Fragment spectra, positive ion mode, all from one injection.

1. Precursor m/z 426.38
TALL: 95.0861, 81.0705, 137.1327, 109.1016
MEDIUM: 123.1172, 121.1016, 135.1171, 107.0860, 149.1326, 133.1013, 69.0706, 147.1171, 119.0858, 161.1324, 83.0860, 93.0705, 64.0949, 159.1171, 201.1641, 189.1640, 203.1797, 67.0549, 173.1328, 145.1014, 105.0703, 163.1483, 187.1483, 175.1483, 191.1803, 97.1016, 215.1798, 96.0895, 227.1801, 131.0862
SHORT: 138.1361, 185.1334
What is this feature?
Small ions: 137.1327 C10H17+, 131.0862 C10H11+, 119.0858 C9H11+, 109.1016 C8H13+, 107.0860 C8H11+, 105.0703 C8H9+, 97.1016 C7H13+, 95.0861 C7H11+, 93.0705 C7H9+, 83.0860 C6H11+, 81.0705 C6H9+, 69.0706 C5H9+, 67.0549 C5H7+. No formula scored well. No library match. RT = 422 s

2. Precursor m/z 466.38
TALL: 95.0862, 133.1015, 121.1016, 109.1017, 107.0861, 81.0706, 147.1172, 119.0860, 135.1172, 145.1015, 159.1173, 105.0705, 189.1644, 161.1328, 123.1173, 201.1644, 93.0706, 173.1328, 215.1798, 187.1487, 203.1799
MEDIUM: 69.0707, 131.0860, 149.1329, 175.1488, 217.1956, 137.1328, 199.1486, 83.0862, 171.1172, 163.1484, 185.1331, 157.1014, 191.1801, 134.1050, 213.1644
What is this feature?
Tentative composition C25H53O7+. What was isolated is the M+1 isotope of that ion. Estimated probability 0.70. RT = 426 s

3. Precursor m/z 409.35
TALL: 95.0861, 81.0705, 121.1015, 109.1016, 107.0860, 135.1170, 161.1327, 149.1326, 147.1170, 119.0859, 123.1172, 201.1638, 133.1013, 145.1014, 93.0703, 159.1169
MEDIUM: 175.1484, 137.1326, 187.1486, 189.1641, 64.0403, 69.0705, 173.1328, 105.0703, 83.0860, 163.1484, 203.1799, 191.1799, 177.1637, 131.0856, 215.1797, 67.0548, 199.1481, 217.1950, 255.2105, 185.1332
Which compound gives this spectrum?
Small ions: 137.1326 C10H17+, 131.0856 C10H11+, 119.0859 C9H11+, 109.1016 C8H13+, 107.0860 C8H11+, 105.0703 C8H9+, 95.0861 C7H11+, 93.0703 C7H9+, 83.0860 C6H11+, 81.0705 C6H9+, 69.0705 C5H9+, 67.0548 C5H7+. No formula scored well. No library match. RT = 424 s

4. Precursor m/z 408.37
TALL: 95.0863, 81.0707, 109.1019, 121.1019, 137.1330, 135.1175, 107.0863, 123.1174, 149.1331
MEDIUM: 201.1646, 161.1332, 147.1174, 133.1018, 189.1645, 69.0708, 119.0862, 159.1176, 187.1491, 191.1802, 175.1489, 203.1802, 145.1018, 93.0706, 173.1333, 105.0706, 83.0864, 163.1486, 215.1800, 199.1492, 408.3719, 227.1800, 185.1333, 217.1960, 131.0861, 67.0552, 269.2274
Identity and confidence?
Tentative composition C30H47+. What was isolated is the M+1 isotope of that ion. Estimated probability 0.86. RT = 419 s

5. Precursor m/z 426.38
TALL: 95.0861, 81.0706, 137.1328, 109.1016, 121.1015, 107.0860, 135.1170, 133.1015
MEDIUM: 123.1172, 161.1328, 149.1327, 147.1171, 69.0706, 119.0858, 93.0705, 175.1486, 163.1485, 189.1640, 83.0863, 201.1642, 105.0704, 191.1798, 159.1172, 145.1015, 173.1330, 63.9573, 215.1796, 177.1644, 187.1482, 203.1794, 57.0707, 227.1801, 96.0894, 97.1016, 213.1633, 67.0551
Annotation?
Small ions: 137.1328 C10H17+, 119.0858 C9H11+, 109.1016 C8H13+, 107.0860 C8H11+, 105.0704 C8H9+, 97.1016 C7H13+, 95.0861 C7H11+, 93.0705 C7H9+, 83.0863 C6H11+, 81.0706 C6H9+, 69.0706 C5H9+, 67.0551 C5H7+, 57.0707 C4H9+. No formula scored well. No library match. RT = 426 s

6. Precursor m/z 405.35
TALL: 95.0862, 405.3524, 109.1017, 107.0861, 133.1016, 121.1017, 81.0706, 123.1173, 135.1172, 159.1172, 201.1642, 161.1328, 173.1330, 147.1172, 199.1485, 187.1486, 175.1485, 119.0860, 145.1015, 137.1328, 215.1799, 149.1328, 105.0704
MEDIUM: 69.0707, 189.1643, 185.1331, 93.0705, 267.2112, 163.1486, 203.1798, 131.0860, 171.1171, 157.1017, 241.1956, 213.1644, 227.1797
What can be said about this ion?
Small ions: 171.1171 C13H15+, 157.1017 C12H13+, 137.1328 C10H17+, 131.0860 C10H11+, 119.0860 C9H11+, 109.1017 C8H13+, 107.0861 C8H11+, 105.0704 C8H9+, 95.0862 C7H11+, 93.0705 C7H9+, 81.0706 C6H9+, 69.0707 C5H9+. No formula scored well. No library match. RT = 427 s

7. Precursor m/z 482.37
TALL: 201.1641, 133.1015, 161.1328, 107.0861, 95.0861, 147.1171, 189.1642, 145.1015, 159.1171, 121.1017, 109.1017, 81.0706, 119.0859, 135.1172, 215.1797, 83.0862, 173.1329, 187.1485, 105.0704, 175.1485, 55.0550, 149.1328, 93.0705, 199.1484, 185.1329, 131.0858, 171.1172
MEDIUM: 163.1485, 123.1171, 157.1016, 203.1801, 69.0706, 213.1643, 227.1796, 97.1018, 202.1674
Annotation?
Small ions: 171.1172 C13H15+, 157.1016 C12H13+, 131.0858 C10H11+, 119.0859 C9H11+, 109.1017 C8H13+, 107.0861 C8H11+, 105.0704 C8H9+, 97.1018 C7H13+, 95.0861 C7H11+, 93.0705 C7H9+, 83.0862 C6H11+, 81.0706 C6H9+, 69.0706 C5H9+, 55.0550 C4H7+. No formula scored well. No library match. RT = 425 s

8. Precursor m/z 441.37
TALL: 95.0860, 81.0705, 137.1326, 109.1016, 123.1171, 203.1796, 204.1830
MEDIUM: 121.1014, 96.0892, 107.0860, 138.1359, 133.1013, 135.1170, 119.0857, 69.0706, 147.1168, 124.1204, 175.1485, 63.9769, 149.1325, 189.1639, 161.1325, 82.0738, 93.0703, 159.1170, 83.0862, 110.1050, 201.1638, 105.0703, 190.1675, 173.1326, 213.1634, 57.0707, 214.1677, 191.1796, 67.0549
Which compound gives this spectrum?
Small ions: 137.1326 C10H17+, 119.0857 C9H11+, 109.1016 C8H13+, 107.0860 C8H11+, 105.0703 C8H9+, 95.0860 C7H11+, 93.0703 C7H9+, 83.0862 C6H11+, 81.0705 C6H9+, 69.0706 C5H9+, 67.0549 C5H7+, 57.0707 C4H9+. No formula scored well. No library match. RT = 424 s

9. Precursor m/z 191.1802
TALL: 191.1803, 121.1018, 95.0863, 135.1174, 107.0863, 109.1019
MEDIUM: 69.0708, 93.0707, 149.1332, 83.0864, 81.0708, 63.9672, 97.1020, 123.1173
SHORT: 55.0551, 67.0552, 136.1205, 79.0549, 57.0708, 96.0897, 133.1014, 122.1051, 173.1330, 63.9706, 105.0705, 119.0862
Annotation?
Small ions: 109.1019 C8H13+, 107.0863 C8H11+, 97.1020 C7H13+, 95.0863 C7H11+, 93.0707 C7H9+, 83.0864 C6H11+, 81.0708 C6H9+, 79.0549 C6H7+, 69.0708 C5H9+, 57.0708 C4H9+, 55.0551 C4H7+. No formula scored well. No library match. RT = 420 s

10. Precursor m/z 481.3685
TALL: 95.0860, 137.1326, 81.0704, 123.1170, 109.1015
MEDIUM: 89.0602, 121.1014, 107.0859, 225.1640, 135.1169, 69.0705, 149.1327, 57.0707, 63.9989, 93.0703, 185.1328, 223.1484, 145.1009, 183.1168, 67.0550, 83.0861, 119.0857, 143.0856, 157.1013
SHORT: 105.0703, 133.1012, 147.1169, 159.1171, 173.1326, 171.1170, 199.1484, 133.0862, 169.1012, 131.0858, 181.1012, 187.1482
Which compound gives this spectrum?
Small ions: 171.1170 C13H15+, 169.1012 C13H13+, 157.1013 C12H13+, 143.0856 C11H11+, 137.1326 C10H17+, 131.0858 C10H11+, 119.0857 C9H11+, 109.1015 C8H13+, 107.0859 C8H11+, 105.0703 C8H9+, 95.0860 C7H11+, 93.0703 C7H9+, 89.0602 C4H9O2+, 83.0861 C6H11+, 81.0704 C6H9+, 69.0705 C5H9+, 67.0550 C5H7+, 57.0707 C4H9+. No formula scored well. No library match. RT = 421 s

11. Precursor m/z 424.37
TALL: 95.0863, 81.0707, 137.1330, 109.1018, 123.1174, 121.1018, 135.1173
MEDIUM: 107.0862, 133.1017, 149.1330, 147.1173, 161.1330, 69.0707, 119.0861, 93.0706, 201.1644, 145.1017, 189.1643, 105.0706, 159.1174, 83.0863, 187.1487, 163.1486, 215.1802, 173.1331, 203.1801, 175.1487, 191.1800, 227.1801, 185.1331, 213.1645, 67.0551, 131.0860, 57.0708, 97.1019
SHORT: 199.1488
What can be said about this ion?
Small ions: 137.1330 C10H17+, 131.0860 C10H11+, 119.0861 C9H11+, 109.1018 C8H13+, 107.0862 C8H11+, 105.0706 C8H9+, 97.1019 C7H13+, 95.0863 C7H11+, 93.0706 C7H9+, 83.0863 C6H11+, 81.0707 C6H9+, 69.0707 C5H9+, 67.0551 C5H7+, 57.0708 C4H9+. No formula scored well. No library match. RT = 419 s

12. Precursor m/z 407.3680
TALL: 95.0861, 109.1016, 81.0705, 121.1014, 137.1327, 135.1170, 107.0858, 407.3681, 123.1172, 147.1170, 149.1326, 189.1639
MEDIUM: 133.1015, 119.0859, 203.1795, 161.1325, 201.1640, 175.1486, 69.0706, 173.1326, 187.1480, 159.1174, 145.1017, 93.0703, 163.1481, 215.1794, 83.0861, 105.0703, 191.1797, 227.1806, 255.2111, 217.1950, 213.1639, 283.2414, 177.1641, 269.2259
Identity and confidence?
Small ions: 137.1327 C10H17+, 119.0859 C9H11+, 109.1016 C8H13+, 107.0858 C8H11+, 105.0703 C8H9+, 95.0861 C7H11+, 93.0703 C7H9+, 83.0861 C6H11+, 81.0705 C6H9+, 69.0706 C5H9+. No formula scored well. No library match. RT = 422 s

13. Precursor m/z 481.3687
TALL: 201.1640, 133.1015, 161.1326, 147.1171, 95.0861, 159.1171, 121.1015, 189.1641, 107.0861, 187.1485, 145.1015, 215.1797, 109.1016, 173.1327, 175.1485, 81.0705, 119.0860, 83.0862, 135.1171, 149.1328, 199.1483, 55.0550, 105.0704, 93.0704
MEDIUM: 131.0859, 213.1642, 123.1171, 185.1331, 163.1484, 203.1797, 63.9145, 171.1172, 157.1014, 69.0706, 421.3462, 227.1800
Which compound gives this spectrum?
Small ions: 171.1172 C13H15+, 157.1014 C12H13+, 131.0859 C10H11+, 119.0860 C9H11+, 109.1016 C8H13+, 107.0861 C8H11+, 105.0704 C8H9+, 95.0861 C7H11+, 93.0704 C7H9+, 83.0862 C6H11+, 81.0705 C6H9+, 69.0706 C5H9+, 55.0550 C4H7+. No formula scored well. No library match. RT = 425 s

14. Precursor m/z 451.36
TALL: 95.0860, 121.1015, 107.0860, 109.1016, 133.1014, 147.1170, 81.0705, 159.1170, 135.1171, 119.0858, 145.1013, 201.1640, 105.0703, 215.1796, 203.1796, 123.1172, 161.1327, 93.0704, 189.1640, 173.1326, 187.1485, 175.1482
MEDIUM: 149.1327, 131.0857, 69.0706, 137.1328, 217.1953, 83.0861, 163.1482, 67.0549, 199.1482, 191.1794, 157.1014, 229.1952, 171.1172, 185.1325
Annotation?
Small ions: 171.1172 C13H15+, 157.1014 C12H13+, 137.1328 C10H17+, 131.0857 C10H11+, 119.0858 C9H11+, 109.1016 C8H13+, 107.0860 C8H11+, 105.0703 C8H9+, 95.0860 C7H11+, 93.0704 C7H9+, 83.0861 C6H11+, 81.0705 C6H9+, 69.0706 C5H9+, 67.0549 C5H7+. No formula scored well. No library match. RT = 424 s

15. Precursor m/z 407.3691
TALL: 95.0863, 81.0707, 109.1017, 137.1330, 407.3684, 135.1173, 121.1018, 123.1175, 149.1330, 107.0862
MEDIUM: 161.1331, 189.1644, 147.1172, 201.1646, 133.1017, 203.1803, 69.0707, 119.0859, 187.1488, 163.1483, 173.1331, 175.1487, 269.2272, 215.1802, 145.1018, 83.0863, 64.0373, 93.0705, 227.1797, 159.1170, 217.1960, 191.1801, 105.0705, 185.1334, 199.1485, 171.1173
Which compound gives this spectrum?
Small ions: 171.1173 C13H15+, 137.1330 C10H17+, 119.0859 C9H11+, 109.1017 C8H13+, 107.0862 C8H11+, 105.0705 C8H9+, 95.0863 C7H11+, 93.0705 C7H9+, 83.0863 C6H11+, 81.0707 C6H9+, 69.0707 C5H9+. No formula scored well. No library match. RT = 419 s

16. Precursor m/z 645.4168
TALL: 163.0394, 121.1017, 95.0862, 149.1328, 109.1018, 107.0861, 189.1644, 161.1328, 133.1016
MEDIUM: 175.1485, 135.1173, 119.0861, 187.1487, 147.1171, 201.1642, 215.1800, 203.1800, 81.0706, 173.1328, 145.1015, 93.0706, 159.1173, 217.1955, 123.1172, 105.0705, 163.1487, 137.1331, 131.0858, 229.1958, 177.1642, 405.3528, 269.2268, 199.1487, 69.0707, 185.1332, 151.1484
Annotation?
Small ions: 151.1484 C11H19+, 137.1331 C10H17+, 131.0858 C10H11+, 119.0861 C9H11+, 109.1018 C8H13+, 107.0861 C8H11+, 105.0705 C8H9+, 95.0862 C7H11+, 93.0706 C7H9+, 81.0706 C6H9+, 69.0707 C5H9+. No formula scored well. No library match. RT = 427 s

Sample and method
Source: Euphorbiaceae
Acquired on: Q-Exactive Plus
Study design: Crude ethyl acetate extracts of many endemic New Caledonian Euphorbiaceae plant specimens were profiled by untargeted LC-MS/MS for biodiversity and natural product discovery. Each run is a different specimen extract.
Preparation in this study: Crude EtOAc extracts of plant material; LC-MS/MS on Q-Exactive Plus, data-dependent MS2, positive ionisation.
Extract: ethyl acetate
Material: plant crude extract
Method: Q-Exactive Plus, ddMS2, positive mode
Setting: New Caledonia
Study: New Caledonian Euphorbiaceae part2
MassIVE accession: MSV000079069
